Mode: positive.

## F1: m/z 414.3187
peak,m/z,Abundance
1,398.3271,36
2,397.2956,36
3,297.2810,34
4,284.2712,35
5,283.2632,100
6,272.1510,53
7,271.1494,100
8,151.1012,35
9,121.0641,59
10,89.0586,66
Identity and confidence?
Low-mass fragments fit 89.0586 C4H9O2+. RT = 402 s

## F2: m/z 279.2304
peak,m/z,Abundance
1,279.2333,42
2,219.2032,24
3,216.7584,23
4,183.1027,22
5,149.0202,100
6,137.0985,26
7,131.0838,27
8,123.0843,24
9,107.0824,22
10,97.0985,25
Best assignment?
Tentative composition C18H31O2+. This scan alone may not settle the call. Some main peaks are unassigned, so the spectrum may be mixed. RT = 397 s

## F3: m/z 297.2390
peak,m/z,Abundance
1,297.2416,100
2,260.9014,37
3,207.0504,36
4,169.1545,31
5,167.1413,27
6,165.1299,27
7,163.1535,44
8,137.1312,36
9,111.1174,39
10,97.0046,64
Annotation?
Tentative composition C16H34NaO3+. This ion alone may not settle the call. RT = 418 s

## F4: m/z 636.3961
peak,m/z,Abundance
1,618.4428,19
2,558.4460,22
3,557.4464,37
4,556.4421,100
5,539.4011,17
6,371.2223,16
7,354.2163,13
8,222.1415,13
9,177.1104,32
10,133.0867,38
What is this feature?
Tentative composition C28H62NO12S+. This scan alone may not settle the call. RT = 390 s

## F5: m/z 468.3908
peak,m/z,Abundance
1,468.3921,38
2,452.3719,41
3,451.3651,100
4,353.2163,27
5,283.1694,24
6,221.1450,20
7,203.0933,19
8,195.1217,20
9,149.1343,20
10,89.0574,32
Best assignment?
Tentative composition C24H54NO7+. This scan alone may not settle the call. Some main peaks are unassigned, so the spectrum may be mixed. RT = 407 s

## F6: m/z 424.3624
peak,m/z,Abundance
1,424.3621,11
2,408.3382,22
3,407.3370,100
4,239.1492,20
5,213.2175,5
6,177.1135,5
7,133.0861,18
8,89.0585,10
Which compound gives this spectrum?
[M+NH4]+ of C22H46O6; probably Laureth-5, CCCCCCCCCCCCOCCOCCOCCOCCOCCO or a near isomer. Confidence 0.79. RT = 411 s.
Ranked candidates for C22H46O6 [M+NH4]+: 79% Laureth-5, CCCCCCCCCCCCOCCOCCOCCOCCOCCO; 3% CCCCCCCCC(C)CCOCCOCCOCCOCCOCCO; 18% none of these
Assigned peaks: 239.1492 C10H23O6+; 407.3370 C22H47O6+ (loss of NH3); 424.3621 C22H50NO6+ (precursor)

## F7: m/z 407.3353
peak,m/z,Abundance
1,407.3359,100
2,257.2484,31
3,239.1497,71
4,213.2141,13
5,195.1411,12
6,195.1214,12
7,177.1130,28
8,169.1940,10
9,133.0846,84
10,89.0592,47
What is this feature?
Tentatively Laureth-5, CCCCCCCCCCCCOCCOCCOCCOCCOCCO or a related isomer (C22H46O6, [M+H]+). Confidence 0.64. RT = 412 s.
Ranked candidates for C22H46O6 [M+H]+: 43% Laureth-5, CCCCCCCCCCCCOCCOCCOCCOCCOCCO; 6% CCCCCCCCCC(C)COCCOCCOCCOCCOCCO; 5% CCCCCCCC(C)CCCOCCOCCOCCOCCOCCO; 4% CCCCCCC(C)CCCCOCCOCCOCCOCCOCCO; 4% CCCCCCCCC(C)CCOCCOCCOCCOCCOCCO; 38% none of these
Assigned peaks: 169.1940 C12H25+; 195.1214 C8H19O5+; 239.1497 C10H23O6+; 257.2484 C16H33O2+; 407.3359 C22H47O6+ (precursor)

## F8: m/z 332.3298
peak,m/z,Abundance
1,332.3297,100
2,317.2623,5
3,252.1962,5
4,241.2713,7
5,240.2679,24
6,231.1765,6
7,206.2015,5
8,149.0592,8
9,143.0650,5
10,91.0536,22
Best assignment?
Tentatively Benzyl-dimethyl-tetradecylammonium, CCCCCCCCCCCCCC[N+](C)(C)Cc1ccccc1 or a related isomer (C23H42N, [M]+). RT = 389 s

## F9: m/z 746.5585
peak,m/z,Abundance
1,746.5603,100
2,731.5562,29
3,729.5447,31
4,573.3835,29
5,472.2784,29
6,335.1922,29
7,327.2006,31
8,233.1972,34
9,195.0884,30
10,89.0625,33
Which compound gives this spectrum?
Tentative composition C37H80NO13+. This scan alone may not settle the call. RT = 418 s

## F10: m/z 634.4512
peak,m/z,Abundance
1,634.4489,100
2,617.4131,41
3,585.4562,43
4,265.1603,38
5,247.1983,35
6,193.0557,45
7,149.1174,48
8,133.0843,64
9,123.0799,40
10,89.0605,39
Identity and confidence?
Composition C33H64NO10+; not identified further. This scan alone may not settle the call. RT = 400 s

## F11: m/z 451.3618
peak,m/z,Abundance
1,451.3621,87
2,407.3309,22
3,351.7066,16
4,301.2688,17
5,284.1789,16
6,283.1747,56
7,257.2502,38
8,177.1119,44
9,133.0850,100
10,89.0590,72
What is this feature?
Tentative composition C24H51O7+. RT = 412 s

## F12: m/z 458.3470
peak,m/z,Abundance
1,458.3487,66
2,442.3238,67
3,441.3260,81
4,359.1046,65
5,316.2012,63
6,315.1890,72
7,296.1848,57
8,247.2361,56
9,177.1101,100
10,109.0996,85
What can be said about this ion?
Composition C25H48NO6+; not identified further. This scan alone may not settle the call. Some main peaks are unassigned, so the spectrum may be mixed. RT = 402 s

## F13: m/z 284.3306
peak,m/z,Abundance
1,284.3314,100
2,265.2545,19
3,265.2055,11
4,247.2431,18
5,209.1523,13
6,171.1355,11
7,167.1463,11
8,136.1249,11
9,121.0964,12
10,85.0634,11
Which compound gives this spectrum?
Tentative composition C19H42N+. Some main peaks are unassigned, so the spectrum may be mixed. RT = 396 s

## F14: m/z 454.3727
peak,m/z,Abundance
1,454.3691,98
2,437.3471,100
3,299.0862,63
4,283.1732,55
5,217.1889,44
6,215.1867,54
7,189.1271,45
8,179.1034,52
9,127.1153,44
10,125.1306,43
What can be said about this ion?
Composition C23H52NO7+; not identified further. This scan alone may not settle the call. Some main peaks are unassigned, so the spectrum may be mixed. RT = 393 s

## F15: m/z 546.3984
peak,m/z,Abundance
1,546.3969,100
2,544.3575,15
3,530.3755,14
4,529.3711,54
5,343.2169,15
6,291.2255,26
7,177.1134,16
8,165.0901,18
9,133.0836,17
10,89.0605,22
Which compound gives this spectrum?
Tentative composition C29H56NO8+. This scan alone may not settle the call. RT = 399 s

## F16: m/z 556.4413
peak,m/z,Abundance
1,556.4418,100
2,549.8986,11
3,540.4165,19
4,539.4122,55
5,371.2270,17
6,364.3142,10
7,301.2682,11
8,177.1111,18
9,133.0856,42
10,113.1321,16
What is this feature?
Likely formula C28H58O9 ([M+NH4]+, ion C28H62NO9+). RT = 408 s

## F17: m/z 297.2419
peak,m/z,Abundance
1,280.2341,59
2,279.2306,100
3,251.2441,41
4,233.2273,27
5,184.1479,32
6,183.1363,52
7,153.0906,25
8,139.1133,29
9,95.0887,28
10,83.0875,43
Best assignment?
Tentative composition C18H33O3+. Some main peaks are unassigned, so the spectrum may be mixed. RT = 396 s

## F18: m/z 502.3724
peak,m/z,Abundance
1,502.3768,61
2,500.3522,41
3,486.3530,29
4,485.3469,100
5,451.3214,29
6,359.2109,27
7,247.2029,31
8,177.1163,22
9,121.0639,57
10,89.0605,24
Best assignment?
Tentative composition C27H52NO7+. This scan alone may not settle the call. RT = 400 s

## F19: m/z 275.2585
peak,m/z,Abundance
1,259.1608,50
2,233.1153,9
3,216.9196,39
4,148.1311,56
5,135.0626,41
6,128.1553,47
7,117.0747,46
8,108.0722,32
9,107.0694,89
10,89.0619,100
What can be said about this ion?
Tentative composition C16H35O3+. This scan alone may not settle the call. Some main peaks are unassigned, so the spectrum may be mixed. RT = 417 s

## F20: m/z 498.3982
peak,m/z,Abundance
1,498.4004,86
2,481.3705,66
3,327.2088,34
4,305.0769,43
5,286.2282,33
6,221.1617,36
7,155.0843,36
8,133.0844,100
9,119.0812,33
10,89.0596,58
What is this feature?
Tentative composition C25H56NO8+. This scan alone may not settle the call. RT = 391 s

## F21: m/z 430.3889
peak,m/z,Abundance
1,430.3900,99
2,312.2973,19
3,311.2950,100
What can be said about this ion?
Tentatively bis(2-hydroxyethyl)-methyl-(2-octadecanoyloxyethyl)azanium, CCCCCCCCCCCCCCCCCC(=O)OCC[N+](C)(CCO)CCO or a related isomer (C25H52NO4, [M]+). Confidence 0.62. RT = 416 s.
Ranked candidates: 62% bis(2-hydroxyethyl)-methyl-(2-octadecanoyloxyethyl)azanium, CCCCCCCCCCCCCCCCCC(=O)OCC[N+](C)(CCO)CCO as [M]+; 4% 2-(2-prop-2-enoxyethoxy)ethyl octadecanoate, C=CCOCCOCCOC(=O)CCCCCCCCCCCCCCCCC as [M+NH4]+; 3% 2-[2-[2-(methylamino)ethoxy]ethoxy]ethyl octadecanoate, CCCCCCCCCCCCCCCCCC(=O)OCCOCCOCCNC as [M+H]+; 31% none of these
Assigned peaks: 311.2950 C20H39O2+; 430.3900 C25H52NO4+ (precursor)

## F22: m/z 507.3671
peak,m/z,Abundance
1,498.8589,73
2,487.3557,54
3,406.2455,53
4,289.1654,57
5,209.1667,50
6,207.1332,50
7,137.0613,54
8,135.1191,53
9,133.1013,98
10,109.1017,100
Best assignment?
Tentative composition C30H51O6+. Some main peaks are unassigned, so the spectrum may be mixed. RT = 404 s

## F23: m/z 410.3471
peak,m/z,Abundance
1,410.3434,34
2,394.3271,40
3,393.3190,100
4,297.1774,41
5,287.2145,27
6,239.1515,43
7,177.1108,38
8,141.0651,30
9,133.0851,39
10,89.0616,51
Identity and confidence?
Tentative composition C21H48NO6+. Some main peaks are unassigned, so the spectrum may be mixed. RT = 391 s

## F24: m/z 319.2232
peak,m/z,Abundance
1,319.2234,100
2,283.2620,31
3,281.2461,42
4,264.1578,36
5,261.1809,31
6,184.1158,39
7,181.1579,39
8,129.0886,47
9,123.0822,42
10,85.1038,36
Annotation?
Composition C18H32NaO3+; not identified further. This ion alone may not settle the call. Some main peaks are unassigned, so the spectrum may be mixed. RT = 401 s

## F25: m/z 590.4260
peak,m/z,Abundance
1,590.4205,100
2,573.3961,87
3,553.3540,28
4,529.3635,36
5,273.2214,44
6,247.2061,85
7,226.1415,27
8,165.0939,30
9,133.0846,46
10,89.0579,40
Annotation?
Tentative composition C31H60NO9+. RT = 398 s

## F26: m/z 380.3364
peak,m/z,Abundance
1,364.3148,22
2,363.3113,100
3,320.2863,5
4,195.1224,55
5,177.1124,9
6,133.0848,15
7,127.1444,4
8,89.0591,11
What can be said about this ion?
[M+NH4]+ of C20H42O5; probably 3,6,9,12-Tetraoxatetracosan-1-ol, CCCCCCCCCCCCOCCOCCOCCOCCO or a near isomer. Class: Organooxygen compounds. Confidence 0.82. RT = 411 s.
Ranked candidates for C20H42O5 [M+NH4]+: 82% 3,6,9,12-Tetraoxatetracosan-1-ol, CCCCCCCCCCCCOCCOCCOCCOCCO; 18% none of these
Assigned peaks: 195.1224 C8H19O5+; 363.3113 C20H43O5+ (loss of NH3)

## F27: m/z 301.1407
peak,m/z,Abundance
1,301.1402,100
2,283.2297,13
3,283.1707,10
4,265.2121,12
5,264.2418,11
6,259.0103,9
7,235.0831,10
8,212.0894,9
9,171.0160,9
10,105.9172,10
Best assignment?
Tentative composition C16H22NaO4+. This scan alone may not settle the call. RT = 388 s

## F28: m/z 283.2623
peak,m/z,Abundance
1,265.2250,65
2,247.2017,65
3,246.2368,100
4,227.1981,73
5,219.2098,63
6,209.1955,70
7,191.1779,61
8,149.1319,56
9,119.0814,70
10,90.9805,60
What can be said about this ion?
Composition C18H35O2+; not identified further. This scan alone may not settle the call. Some main peaks are unassigned, so the spectrum may be mixed. RT = 394 s

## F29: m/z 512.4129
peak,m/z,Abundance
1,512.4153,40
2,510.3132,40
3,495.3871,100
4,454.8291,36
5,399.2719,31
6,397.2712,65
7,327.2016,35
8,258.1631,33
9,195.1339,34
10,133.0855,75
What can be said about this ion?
Composition C26H58NO8+; not identified further. This scan alone may not settle the call. RT = 406 s

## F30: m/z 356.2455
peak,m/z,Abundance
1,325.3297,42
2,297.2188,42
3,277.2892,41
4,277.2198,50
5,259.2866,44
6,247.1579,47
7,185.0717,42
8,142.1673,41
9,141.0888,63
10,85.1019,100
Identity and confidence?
Tentative composition C19H34NO5+. This scan alone may not settle the call. Some main peaks are unassigned, so the spectrum may be mixed. RT = 407 s

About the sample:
Source: Homo sapiens
Instrument: maXis
This injection: method: C18 positive ESI, maXis Q-TOF; time: week 9; treatment: personal products resumed; clinical group: healthy; material: skin swab, Arm
Study: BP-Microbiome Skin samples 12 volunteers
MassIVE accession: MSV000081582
